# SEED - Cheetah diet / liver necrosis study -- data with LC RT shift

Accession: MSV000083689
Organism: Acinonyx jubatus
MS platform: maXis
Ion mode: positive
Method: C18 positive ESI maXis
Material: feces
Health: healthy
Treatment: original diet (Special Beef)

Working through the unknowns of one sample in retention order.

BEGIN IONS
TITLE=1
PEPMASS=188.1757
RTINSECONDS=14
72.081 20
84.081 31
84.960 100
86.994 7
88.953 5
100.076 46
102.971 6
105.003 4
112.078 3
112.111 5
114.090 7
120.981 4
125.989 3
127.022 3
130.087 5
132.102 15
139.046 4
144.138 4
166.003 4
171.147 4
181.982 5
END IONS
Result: Composition C9H22N3O+; not identified further. Much of the strong signal is not assigned to this ion.

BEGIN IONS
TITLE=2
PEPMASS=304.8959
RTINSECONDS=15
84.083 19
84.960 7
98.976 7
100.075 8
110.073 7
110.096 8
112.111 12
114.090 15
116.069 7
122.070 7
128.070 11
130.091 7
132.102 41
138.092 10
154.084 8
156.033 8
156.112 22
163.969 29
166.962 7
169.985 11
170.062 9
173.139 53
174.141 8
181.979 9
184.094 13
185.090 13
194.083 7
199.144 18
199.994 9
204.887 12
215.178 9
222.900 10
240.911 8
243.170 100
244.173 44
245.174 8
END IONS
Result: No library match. No confident formula.

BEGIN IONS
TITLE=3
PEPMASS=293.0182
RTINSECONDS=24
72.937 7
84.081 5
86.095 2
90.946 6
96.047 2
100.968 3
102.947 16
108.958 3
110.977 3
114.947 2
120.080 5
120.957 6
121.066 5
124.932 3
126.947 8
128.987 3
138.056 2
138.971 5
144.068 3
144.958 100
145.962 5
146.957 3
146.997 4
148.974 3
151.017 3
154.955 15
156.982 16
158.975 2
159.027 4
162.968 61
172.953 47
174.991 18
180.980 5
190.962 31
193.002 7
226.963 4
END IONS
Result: Reads as inorganic or metal-containing ion. Confidence 0.80.
